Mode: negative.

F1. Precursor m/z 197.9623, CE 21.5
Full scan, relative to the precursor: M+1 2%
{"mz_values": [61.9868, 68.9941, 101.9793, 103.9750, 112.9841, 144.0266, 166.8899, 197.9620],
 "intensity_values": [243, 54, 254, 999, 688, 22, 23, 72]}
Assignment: Likely inorganic or metal-containing ion. Retention time: 27.2 min.

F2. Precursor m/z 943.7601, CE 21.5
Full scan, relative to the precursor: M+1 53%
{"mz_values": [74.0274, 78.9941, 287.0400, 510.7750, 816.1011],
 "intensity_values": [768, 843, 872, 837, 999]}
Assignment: Ion formula probably C58H103O9-. A better scan would help confirm this. Much of the strong signal is not assigned to this ion. Retention time: 27.1 min.

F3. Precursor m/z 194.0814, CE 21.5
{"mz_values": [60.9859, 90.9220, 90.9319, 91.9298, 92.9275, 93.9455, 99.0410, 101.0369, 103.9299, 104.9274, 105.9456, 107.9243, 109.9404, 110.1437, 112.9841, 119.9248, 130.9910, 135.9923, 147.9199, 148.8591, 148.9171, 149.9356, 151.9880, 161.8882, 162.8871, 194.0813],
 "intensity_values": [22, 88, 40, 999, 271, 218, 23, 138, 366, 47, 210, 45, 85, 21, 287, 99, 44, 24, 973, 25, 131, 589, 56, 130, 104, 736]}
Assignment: Likely inorganic or metal-containing ion. The spectrum may be mixed. Retention time: 27.1 min.

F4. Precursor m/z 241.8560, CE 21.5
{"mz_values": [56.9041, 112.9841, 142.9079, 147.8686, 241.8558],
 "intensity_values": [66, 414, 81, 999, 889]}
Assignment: Likely inorganic or metal-containing ion. Retention time: 27.2 min.

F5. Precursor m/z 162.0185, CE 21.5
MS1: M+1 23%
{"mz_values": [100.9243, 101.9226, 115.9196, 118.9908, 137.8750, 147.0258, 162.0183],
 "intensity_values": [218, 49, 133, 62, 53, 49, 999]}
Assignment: Likely inorganic or metal-containing ion. Retention time: 27.1 min.

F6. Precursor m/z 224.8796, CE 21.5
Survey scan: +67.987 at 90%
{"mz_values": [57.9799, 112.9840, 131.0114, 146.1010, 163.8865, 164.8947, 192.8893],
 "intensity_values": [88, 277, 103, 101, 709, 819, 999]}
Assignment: Likely inorganic or metal-containing ion. Retention time: 27.2 min.

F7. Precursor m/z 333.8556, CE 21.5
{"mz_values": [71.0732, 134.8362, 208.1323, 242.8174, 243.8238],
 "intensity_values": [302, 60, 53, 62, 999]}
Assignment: Likely inorganic or metal-containing ion. Retention time: 27.2 min.

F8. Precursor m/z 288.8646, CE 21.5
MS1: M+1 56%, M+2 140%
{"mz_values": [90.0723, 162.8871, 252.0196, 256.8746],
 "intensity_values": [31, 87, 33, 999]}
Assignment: Likely inorganic or metal-containing ion. Retention time: 27.1 min.

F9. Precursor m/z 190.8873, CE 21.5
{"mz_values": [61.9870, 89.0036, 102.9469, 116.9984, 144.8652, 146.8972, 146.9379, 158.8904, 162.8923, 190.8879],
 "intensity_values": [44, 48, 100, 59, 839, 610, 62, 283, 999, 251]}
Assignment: Likely inorganic or metal-containing ion. The spectrum may be mixed. Retention time: 27.2 min.

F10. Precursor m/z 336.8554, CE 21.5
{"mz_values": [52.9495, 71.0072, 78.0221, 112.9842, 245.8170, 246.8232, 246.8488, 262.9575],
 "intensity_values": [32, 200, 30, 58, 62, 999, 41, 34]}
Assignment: Likely inorganic or metal-containing ion. Retention time: 27.2 min.

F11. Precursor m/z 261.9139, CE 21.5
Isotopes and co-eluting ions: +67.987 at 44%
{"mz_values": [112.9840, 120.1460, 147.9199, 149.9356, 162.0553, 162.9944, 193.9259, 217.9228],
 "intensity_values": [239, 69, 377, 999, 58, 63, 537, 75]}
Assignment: Likely inorganic or metal-containing ion. Retention time: 27.1 min.

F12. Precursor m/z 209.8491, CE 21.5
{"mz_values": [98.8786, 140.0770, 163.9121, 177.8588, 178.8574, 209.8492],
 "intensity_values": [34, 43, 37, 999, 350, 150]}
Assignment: Likely inorganic or metal-containing ion. A better scan would help confirm this. Retention time: 27.2 min.

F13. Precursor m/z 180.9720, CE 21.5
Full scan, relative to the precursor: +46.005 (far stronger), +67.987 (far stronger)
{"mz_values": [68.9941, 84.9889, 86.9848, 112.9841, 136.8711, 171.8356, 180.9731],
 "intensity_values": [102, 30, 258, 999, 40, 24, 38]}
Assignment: Likely inorganic or metal-containing ion. Retention time: 27.1 min.

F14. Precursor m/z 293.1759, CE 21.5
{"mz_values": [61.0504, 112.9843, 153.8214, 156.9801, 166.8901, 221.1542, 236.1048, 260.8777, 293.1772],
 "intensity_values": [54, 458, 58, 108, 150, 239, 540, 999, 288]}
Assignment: Ion C17H25O4-, likely [M-H]- of C17H26O4; structure open. Much of the strong signal is not assigned to this ion. The spectrum may be mixed. Retention time: 27.1 min.

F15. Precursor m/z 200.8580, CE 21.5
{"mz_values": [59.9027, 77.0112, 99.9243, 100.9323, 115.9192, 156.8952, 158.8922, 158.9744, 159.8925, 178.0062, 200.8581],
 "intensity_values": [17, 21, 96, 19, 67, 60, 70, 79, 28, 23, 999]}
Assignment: Likely inorganic or metal-containing ion. The spectrum may be mixed. Retention time: 27.2 min.

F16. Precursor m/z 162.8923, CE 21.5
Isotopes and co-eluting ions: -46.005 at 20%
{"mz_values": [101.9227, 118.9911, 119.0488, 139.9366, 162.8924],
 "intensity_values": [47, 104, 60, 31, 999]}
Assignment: Likely inorganic or metal-containing ion. A better scan would help confirm this. Retention time: 27.2 min.

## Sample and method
Organism or sample type: Solanum lycopersicum
MS platform: Thermo Q Exactive Plus Orbitrap
Study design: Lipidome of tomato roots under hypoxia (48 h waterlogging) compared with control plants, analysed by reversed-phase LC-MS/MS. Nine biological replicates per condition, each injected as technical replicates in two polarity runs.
Method: C30 reversed phase, negative mode
Strain: Moneymaker
Extract: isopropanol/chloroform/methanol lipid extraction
Material: roots
Treatment: hypoxia (48 h waterlogging)
Data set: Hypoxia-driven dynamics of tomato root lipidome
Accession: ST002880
